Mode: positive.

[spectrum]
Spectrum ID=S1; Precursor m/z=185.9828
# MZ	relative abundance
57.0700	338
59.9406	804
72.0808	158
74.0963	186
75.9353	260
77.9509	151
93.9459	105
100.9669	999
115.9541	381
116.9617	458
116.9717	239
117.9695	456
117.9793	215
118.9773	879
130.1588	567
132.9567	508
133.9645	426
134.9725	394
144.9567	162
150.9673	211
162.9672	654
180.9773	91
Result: Reads as inorganic or metal-containing ion. Retention time: 5.0 min.

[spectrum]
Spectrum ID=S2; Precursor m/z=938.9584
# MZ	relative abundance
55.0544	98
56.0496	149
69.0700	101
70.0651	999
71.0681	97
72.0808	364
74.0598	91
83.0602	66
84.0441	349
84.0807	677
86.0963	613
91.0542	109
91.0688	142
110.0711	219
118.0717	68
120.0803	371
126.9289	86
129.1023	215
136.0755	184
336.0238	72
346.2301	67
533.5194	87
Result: Fragments with one fitting formula: 136.0755 C8H10NO+, 129.1023 C6H13N2O+, 120.0803 C8H10N+, 110.0711 C5H8N3+, 91.0542 C7H7+, 86.0963 C5H12N+, 84.0807 C5H10N+, 84.0441 C4H6NO+, 83.0602 C4H7N2+, 74.0598 C3H8NO+, 72.0808 C4H10N+, 70.0651 C4H8N+, 69.0700 C5H9+, 56.0496 C3H6N+, 55.0544 C4H7+. Commonly read as 136.0755 (tyrosine immonium), 120.0803 (phenylalanine immonium), 110.0711 (histidine immonium), though other structures fit. Retention time: 5.0 min.

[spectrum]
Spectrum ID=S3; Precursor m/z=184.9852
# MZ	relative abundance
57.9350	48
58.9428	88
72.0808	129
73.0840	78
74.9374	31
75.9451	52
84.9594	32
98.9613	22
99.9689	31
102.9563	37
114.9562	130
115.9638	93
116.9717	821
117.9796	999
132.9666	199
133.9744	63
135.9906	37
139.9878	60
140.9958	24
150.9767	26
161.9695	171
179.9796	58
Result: Reads as inorganic or metal-containing ion. Retention time: 5.0 min.

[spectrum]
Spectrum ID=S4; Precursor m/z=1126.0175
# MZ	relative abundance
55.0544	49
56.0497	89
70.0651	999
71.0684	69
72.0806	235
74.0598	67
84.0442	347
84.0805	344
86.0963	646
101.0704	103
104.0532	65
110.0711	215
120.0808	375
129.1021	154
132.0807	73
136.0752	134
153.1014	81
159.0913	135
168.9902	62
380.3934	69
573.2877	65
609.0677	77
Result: Fragments with one fitting formula: 159.0913 C10H11N2+, 132.0807 C9H10N+, 129.1021 C6H13N2O+, 120.0808 C8H10N+, 110.0711 C5H8N3+, 101.0704 C4H9N2O+, 86.0963 C5H12N+, 84.0805 C5H10N+, 84.0442 C4H6NO+, 74.0598 C3H8NO+, 72.0806 C4H10N+, 70.0651 C4H8N+, 56.0497 C3H6N+. Commonly read as 120.0808 (phenylalanine immonium), 110.0711 (histidine immonium), 86.0963 (leucine or isoleucine immonium), though other structures fit. Retention time: 5.1 min.

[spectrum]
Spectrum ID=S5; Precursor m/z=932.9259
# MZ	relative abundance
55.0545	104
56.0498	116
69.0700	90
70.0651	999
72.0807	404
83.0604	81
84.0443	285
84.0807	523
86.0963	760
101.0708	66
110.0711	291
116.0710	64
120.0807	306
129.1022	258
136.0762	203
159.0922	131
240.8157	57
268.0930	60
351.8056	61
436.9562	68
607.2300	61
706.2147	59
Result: Fragments with one fitting formula: 136.0762 C8H10NO+, 129.1022 C6H13N2O+, 120.0807 C8H10N+, 116.0710 C5H10NO2+, 110.0711 C5H8N3+, 101.0708 C4H9N2O+, 86.0963 C5H12N+, 84.0807 C5H10N+, 84.0443 C4H6NO+, 83.0604 C4H7N2+, 72.0807 C4H10N+, 70.0651 C4H8N+, 69.0700 C5H9+, 56.0498 C3H6N+, 55.0545 C4H7+. Commonly read as 136.0762 (tyrosine immonium), 120.0807 (phenylalanine immonium), 110.0711 (histidine immonium), though other structures fit. Retention time: 5.1 min.

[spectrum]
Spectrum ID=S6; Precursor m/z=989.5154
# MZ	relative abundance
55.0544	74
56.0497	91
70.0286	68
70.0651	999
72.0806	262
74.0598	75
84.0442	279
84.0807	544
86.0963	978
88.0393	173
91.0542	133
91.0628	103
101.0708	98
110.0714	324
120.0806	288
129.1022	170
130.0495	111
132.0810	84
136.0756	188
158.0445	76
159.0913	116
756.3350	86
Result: Best ion formula, uncertain: C47H73N8O15+. Another ion of the same compound would help confirm this. Retention time: 5.1 min.
Peak assignments: m/z 55.0544 C4H7+; m/z 56.0497 C3H6N+; m/z 70.0286 C3H4NO+; m/z 70.0651 C4H8N+; m/z 72.0806 C4H10N+; m/z 74.0598 C3H8NO+; m/z 84.0442 C4H6NO+; m/z 84.0807 C5H10N+; m/z 86.0963 C5H12N+; m/z 88.0393 C3H6NO2+; m/z 91.0542 C7H7+; m/z 101.0708 C4H9N2O+; m/z 110.0714 C5H8N3+; m/z 120.0806 C8H10N+; m/z 129.1022 C6H13N2O+; m/z 130.0495 C5H8NO3+; m/z 132.0810 C9H10N+; m/z 136.0756 C8H10NO+; m/z 158.0445 C6H8NO4+; m/z 159.0913 C10H11N2+; m/z 756.3350 C38H50N3O13+

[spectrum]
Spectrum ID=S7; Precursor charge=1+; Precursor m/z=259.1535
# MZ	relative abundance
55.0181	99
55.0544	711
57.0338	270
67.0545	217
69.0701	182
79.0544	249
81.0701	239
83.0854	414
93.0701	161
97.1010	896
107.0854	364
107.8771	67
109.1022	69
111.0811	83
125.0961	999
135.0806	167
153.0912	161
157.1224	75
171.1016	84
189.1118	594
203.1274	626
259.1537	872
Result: Ion C13H23O5+, likely [M+H]+ of C13H22O5; structure open. Class: Fatty Acyls. Retention time: 5.1 min.
Possible structures for C13H22O5 [M+H]+ (probability): COC(=O)CCCCCCCC(=O)OCC1CO1 (in silico) 5%; 9-[(3-methyloxiran-2-yl)methoxy]-9-oxononanoic acid, CC1OC1COC(=O)CCCCCCCC(=O)O 4%; 10-(oxiran-2-ylmethoxy)-10-oxodecanoic acid, O=C(O)CCCCCCCCC(=O)OCC1CO1 3%; other 88%
Peak assignments: m/z 55.0181 C3H3O+; m/z 55.0544 C4H7+; m/z 57.0338 C3H5O+; m/z 67.0545 C5H7+; m/z 69.0701 C5H9+; m/z 79.0544 C6H7+; m/z 81.0701 C6H9+; m/z 83.0854 C6H11+; m/z 93.0701 C7H9+; m/z 97.1010 C7H13+; m/z 107.0854 C8H11+; m/z 111.0811 C7H11O+; m/z 125.0961 C8H13O+; m/z 135.0806 C9H11O+; m/z 153.0912 C9H13O2+; m/z 157.1224 C9H17O2+; m/z 171.1016 C9H15O3+ loss of C4H8O2; m/z 189.1118 C9H17O4+ loss of C4H6O; m/z 203.1274 C10H19O4+ loss of C3H4O; m/z 259.1537 C13H23O5+ precursor

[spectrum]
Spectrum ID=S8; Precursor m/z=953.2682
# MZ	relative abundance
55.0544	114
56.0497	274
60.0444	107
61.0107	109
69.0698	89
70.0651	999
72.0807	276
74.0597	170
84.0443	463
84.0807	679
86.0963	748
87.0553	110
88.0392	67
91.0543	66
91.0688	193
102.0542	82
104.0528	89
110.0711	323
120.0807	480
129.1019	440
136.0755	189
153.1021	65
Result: Fragments with one fitting formula: 153.1021 C8H13N2O+, 136.0755 C8H10NO+, 129.1019 C6H13N2O+, 120.0807 C8H10N+, 110.0711 C5H8N3+, 102.0542 C4H8NO2+, 91.0543 C7H7+, 88.0392 C3H6NO2+, 87.0553 C3H7N2O+, 86.0963 C5H12N+, 84.0807 C5H10N+, 84.0443 C4H6NO+, 74.0597 C3H8NO+, 72.0807 C4H10N+, 70.0651 C4H8N+, 69.0698 C5H9+, 60.0444 C2H6NO+, 56.0497 C3H6N+, 55.0544 C4H7+. Commonly read as 136.0755 (tyrosine immonium), 120.0807 (phenylalanine immonium), 110.0711 (histidine immonium), though other structures fit. Retention time: 5.1 min.

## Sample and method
Organism: Mus musculus
MS platform: Q Exactive
Sample: genotype: Baat knockout; extract: 70% methanol; material: cecum
Project: BAAT knockout mouse metabolome
